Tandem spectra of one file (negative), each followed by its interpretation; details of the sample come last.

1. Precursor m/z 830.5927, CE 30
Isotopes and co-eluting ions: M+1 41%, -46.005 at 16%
78.9590 30.1 "O3P-"
168.0432 27.0 "C4H11NO4P-"
279.2327 100.0 "C18H31O2-"
281.2496 12.5
283.2637 36.6 "C18H35O2-"
770.6035 20.4
-> Ion formula probably C45H85NO10P-. RT = 1237 s

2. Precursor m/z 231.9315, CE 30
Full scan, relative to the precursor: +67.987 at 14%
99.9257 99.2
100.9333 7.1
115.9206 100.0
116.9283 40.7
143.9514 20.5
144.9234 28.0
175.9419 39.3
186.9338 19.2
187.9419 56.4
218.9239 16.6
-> Reads as inorganic or metal-containing ion. RT = 1238 s

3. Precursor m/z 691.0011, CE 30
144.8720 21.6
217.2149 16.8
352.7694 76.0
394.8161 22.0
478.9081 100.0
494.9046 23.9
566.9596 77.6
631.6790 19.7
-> Reads as inorganic or metal-containing ion. RT = 1238 s

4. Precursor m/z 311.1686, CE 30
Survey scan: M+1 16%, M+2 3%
91.0742 1.1
183.0118 10.0 "C8H7O3S-"
211.1699 1.2 "C13H23O2-"
251.2063 1.2
311.1686 100.0 "precursor"
-> [M-H]- of C17H28O3S; probably C11-LAS, CCCCCCC(CCCC)c1ccc(S(=O)(=O)O)cc1 or a near isomer. RT = 1241 s.
Chance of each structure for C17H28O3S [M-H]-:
  C11-LAS, CCCCCCC(CCCC)c1ccc(S(=O)(=O)O)cc1 0.35
  4-undecan-3-ylbenzenesulfonic acid, CCCCCCCCC(CC)c1ccc(S(=O)(=O)O)cc1 0.14
  4-undecylbenzenesulfonic acid, CCCCCCCCCCCc1ccc(S(=O)(=O)O)cc1 0.04
  other 0.47

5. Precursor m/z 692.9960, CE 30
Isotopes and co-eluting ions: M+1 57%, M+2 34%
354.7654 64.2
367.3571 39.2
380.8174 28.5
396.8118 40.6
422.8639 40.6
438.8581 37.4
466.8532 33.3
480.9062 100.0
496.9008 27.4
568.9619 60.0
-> Reads as inorganic or metal-containing ion. RT = 1242 s

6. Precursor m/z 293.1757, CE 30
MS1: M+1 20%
192.1152 8.0
193.1595 21.3 "C13H21O-"
220.1466 47.7 "C14H20O2-•"
221.1545 100.0 "C14H21O2-"
236.1052 98.2 "C13H16O4-•"
249.1858 8.6 "C16H25O2-"
293.1771 18.1 "precursor"
-> [M-H]- of C17H26O4; probably CC(C)(C)C1=CC(O)(CCC(=O)O)C=C(C(C)(C)C)C1=O or a near isomer. Class: Prenol lipids. RT = 1246 s.
Chance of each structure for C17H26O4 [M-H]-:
  CC(C)(C)C1=CC(O)(CCC(=O)O)C=C(C(C)(C)C)C1=O 0.45
  other 0.55

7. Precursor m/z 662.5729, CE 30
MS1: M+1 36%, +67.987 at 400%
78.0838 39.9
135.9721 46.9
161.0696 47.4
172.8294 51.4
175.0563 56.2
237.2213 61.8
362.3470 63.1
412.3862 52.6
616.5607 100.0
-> Ion formula probably C41H76NO5-. RT = 1246 s

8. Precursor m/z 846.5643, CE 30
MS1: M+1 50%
59.0134 13.4 "C2H3O2-"
78.9589 32.8 "O3P-"
89.0241 10.6 "C3H5O3-"
168.0434 17.8 "C4H11NO4P-"
281.2488 59.5 "C18H33O2-"
295.2634 13.1 "C19H35O2-"
297.2816 23.5
303.2327 100.0 "C20H31O2-"
778.5709 45.6
800.6583 13.3
-> A weak lead: PC 40:7;O, C48H82NO9P, [M-H]-. RT = 1246 s

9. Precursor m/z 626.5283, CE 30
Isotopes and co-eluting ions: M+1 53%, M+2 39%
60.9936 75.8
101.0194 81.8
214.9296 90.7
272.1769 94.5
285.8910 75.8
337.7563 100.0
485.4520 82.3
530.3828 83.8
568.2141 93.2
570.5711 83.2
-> Ion formula probably C38H73ClNO3-. This ion alone may not settle the call. Some main peaks are unassigned, so the spectrum may be mixed. RT = 1249 s

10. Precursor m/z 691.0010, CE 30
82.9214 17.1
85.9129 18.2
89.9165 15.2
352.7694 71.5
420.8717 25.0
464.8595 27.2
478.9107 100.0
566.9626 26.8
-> Reads as inorganic or metal-containing ion. RT = 1249 s

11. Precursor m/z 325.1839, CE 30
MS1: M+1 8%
183.0123 6.2 "C8H7O3S-"
197.9363 1.3
265.9683 1.5
325.1842 100.0 "precursor"
-> Ion formula probably C18H29O3S-. RT = 1250 s.
Chance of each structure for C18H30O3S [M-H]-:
  Dodecylbenzenesulfonic acid, CCCCCCCCCCCCc1ccc(S(=O)(=O)O)cc1 0.30
  2-dodecylbenzenesulfonic acid, CCCCCCCCCCCCc1ccccc1S(=O)(=O)O 0.03
  other 0.67

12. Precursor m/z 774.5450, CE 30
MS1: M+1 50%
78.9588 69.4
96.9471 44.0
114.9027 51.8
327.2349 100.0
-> Ion formula probably C45H77NO7P-. This scan alone may not settle the call. RT = 1251 s

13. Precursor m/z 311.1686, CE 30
73.0120 1.3 "C3H5S-"
128.9665 1.2
152.8527 1.2
183.0121 8.1 "C8H7O3S-"
311.1687 100.0 "precursor"
-> Ion formula probably C17H27O3S-. RT = 1253 s.
Chance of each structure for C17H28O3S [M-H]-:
  C11-LAS, CCCCCCC(CCCC)c1ccc(S(=O)(=O)O)cc1 0.24
  4-undecan-3-ylbenzenesulfonic acid, CCCCCCCCC(CC)c1ccc(S(=O)(=O)O)cc1 0.08
  4-undecylbenzenesulfonic acid, CCCCCCCCCCCc1ccc(S(=O)(=O)O)cc1 0.04
  other 0.64

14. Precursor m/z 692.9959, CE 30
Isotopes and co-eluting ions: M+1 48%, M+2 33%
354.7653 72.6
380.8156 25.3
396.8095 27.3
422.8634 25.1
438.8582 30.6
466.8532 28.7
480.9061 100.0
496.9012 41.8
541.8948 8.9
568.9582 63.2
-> Reads as inorganic or metal-containing ion. RT = 1253 s

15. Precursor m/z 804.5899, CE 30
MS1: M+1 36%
78.9590 60.7 "O3P-"
159.8474 11.3
168.0431 61.1 "C4H11NO4P-"
255.2321 14.4 "C16H31O2-"
281.2483 70.3 "C18H33O2-"
329.2487 100.0 "C22H33O2-"
616.0733 13.0
744.6010 55.1
804.5789 14.9
-> Likely formula C47H84NO7P ([M-H]-, ion C47H83NO7P-). Class: Glycerophospholipids. This scan alone may not settle the call. RT = 1255 s

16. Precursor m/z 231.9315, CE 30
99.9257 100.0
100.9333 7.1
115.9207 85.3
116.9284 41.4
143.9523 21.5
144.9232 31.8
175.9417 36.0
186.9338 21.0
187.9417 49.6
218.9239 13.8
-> Reads as inorganic or metal-containing ion. RT = 1256 s

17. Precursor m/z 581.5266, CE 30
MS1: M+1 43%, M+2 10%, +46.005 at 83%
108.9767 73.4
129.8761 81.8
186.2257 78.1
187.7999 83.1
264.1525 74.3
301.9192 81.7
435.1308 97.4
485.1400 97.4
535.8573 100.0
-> Ion formula probably C35H69N2O4-. This scan alone may not settle the call. Some main peaks are unassigned, so the spectrum may be mixed. RT = 1256 s

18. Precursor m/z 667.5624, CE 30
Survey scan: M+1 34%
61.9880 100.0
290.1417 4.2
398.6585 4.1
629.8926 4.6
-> Formula candidates: C39H75N2O6- (score 0.64, explains 66%). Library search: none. RT = 1257 s

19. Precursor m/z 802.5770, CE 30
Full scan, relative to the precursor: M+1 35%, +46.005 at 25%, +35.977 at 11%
67.0345 31.5
83.0600 41.5
146.9928 39.9
279.2323 100.0 "C18H31O2-"
327.2331 83.5 "C22H31O2-"
411.0943 41.8
-> Likely formula C47H82NO7P ([M-H]-, ion C47H81NO7P-). This scan alone may not settle the call. RT = 1258 s

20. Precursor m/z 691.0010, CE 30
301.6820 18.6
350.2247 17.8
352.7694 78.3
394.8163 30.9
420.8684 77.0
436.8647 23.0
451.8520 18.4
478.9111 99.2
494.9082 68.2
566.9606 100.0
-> Reads as inorganic or metal-containing ion. RT = 1260 s

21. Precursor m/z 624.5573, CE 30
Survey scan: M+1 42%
77.0699 15.6
156.8262 11.5
259.1513 12.4
322.3108 21.4 "C21H40NO-"
336.3288 16.6
430.8950 14.2
518.8648 14.0
578.5507 100.0 "C37H72NO3-"
-> The ion is C38H74NO5-. This scan alone may not settle the call. RT = 1260 s

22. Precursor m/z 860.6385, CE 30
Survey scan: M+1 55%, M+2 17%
78.9590 44.6 "O3P-"
168.0429 35.9 "C4H11NO4P-"
169.0462 5.2
281.2487 100.0 "C18H33O2-"
283.2637 17.3 "C18H35O2-"
309.2803 39.6 "C20H37O2-"
311.2952 38.4 "C20H39O2-"
799.6649 24.0
800.6398 43.2
-> Likely formula C46H90NO8P ([M+HCOO]-, ion C47H91NO10P-). Class: Glycerophospholipids. This scan alone may not settle the call. RT = 1261 s

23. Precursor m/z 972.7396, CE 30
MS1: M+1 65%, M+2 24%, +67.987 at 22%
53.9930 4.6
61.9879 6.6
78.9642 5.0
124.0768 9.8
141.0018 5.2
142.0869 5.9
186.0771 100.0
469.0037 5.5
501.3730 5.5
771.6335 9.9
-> No formula scored well. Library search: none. RT = 1261 s

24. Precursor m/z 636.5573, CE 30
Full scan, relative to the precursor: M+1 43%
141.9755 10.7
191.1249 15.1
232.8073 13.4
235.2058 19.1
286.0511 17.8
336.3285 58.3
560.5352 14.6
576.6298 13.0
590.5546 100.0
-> The ion is C39H74NO5-. This scan alone may not settle the call. RT = 1263 s

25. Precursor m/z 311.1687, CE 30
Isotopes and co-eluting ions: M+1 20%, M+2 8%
51.0509 0.8
87.0313 0.9
98.1318 0.9
138.8980 0.8
182.8783 0.8
183.0117 7.6 "C8H7O3S-"
197.0270 1.0 "C9H9O3S-"
311.1686 100.0 "precursor"
-> Likely formula C17H28O3S ([M-H]-, ion C17H27O3S-). RT = 1264 s.
Chance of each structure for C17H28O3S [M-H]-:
  4-undecan-3-ylbenzenesulfonic acid, CCCCCCCCC(CC)c1ccc(S(=O)(=O)O)cc1 0.34
  C11-LAS, CCCCCCC(CCCC)c1ccc(S(=O)(=O)O)cc1 0.18
  4-undecylbenzenesulfonic acid, CCCCCCCCCCCc1ccc(S(=O)(=O)O)cc1 0.04
  4-undecan-6-ylbenzenesulfonic acid, CCCCCC(CCCCC)c1ccc(S(=O)(=O)O)cc1 0.04
  4-undecan-4-ylbenzenesulfonic acid, CCCCCCCC(CCC)c1ccc(S(=O)(=O)O)cc1 (in silico) 0.03
  other 0.37

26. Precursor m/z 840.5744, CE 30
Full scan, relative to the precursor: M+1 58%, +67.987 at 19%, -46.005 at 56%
281.2483 8.7 "C18H33O2-"
283.2646 33.5 "C18H35O2-"
309.2797 100.0 "C20H37O2-"
419.8792 5.7
772.5831 16.7
-> Ion formula probably C46H83NO10P-. The call may need more than this one scan. RT = 1264 s

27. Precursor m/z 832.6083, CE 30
78.9589 91.8 "O3P-"
168.0430 100.0 "C4H11NO4P-"
169.0468 7.3
281.2483 56.4 "C18H33O2-"
283.2646 22.7 "C18H35O2-"
771.6393 31.0
772.6435 85.2
-> A weak lead: PC 36:1, C44H86NO8P, [M+HCOO]-. The spectrum may be mixed. RT = 1266 s

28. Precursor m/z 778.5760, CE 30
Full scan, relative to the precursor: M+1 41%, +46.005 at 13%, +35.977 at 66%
78.9590 9.2 "O3P-"
140.0120 8.2
255.2343 10.4
303.2330 100.0 "C20H31O2-"
331.2652 99.3
461.4961 8.4
470.7297 8.2
630.4896 8.3
636.6126 8.0
778.5687 30.5 "precursor"
-> A weak lead: PE O-38:2, C43H84NO7P, [M+Na-2H]-. This ion alone may not settle the call. RT = 1266 s

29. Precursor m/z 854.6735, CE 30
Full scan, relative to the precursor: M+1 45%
59.0134 56.6 "C2H3O2-"
71.0136 54.2 "C3H3O2-"
89.0242 99.5 "C3H5O3-"
101.0242 29.7 "C4H5O3-"
113.0246 50.2 "C5H5O3-"
119.0347 24.9 "C4H7O4-"
303.2318 22.1 "C20H31O2-"
390.3742 27.5 "C26H48NO-"
646.6113 78.0
808.6674 100.0 "C48H90NO8-"
-> Ion formula probably C49H92NO10-. RT = 1268 s

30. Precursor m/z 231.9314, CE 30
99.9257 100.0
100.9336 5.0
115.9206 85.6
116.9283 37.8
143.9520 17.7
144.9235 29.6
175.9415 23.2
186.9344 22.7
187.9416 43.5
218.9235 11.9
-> Reads as inorganic or metal-containing ion. RT = 1269 s

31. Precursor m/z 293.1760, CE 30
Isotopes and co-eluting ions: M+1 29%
192.1155 10.0
193.1599 17.5 "C13H21O-"
220.1468 44.0 "C14H20O2-•"
221.1546 100.0 "C14H21O2-"
236.1052 81.5 "C13H16O4-•"
249.1857 7.7 "C16H25O2-"
293.1773 16.5 "precursor"
-> [M-H]- of C17H26O4; probably CC(C)(C)C1=CC(O)(CCC(=O)O)C=C(C(C)(C)C)C1=O or a near isomer. Class: Prenol lipids. RT = 1270 s.
Chance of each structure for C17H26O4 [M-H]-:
  CC(C)(C)C1=CC(O)(CCC(=O)O)C=C(C(C)(C)C)C1=O 0.46
  other 0.54

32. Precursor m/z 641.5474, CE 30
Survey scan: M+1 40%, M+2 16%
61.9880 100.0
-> Formula candidates: C37H73N2O6- (score 0.39, explains 48%). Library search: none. RT = 1272 s

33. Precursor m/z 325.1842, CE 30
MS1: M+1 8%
100.9975 1.1
101.0927 1.1
125.8943 0.9
169.2152 0.9
183.0116 6.2 "C8H7O3S-"
325.1843 100.0 "precursor"
-> Ion formula probably C18H29O3S-. RT = 1272 s.
Chance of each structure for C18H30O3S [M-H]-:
  Dodecylbenzenesulfonic acid, CCCCCCCCCCCCc1ccc(S(=O)(=O)O)cc1 0.30
  4-dodecan-3-ylbenzenesulfonic acid, CCCCCCCCCC(CC)c1ccc(S(=O)(=O)O)cc1 0.04
  2-dodecylbenzenesulfonic acid, CCCCCCCCCCCCc1ccccc1S(=O)(=O)O 0.04
  other 0.62

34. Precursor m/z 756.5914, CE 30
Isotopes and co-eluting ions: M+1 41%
279.2332 100.0 "C18H31O2-"
307.2638 6.1 "C20H35O2-"
756.5837 14.8 "precursor"
-> Probably PE O-38:2, C43H84NO7P, as [M-H]-. RT = 1273 s

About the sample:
Instrument: Thermo Q Exactive Orbitrap
Study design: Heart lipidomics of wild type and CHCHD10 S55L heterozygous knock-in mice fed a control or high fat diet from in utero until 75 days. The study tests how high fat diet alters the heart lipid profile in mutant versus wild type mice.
Sample metadata: method: negative mode; run type: pooled QC; material: Heart; genotype: CHCHD10 S55L Het; chromatography: Reversed phase; Imtakt Cadenza CD-C18 (150 x 2.1mm, 3um)
Study: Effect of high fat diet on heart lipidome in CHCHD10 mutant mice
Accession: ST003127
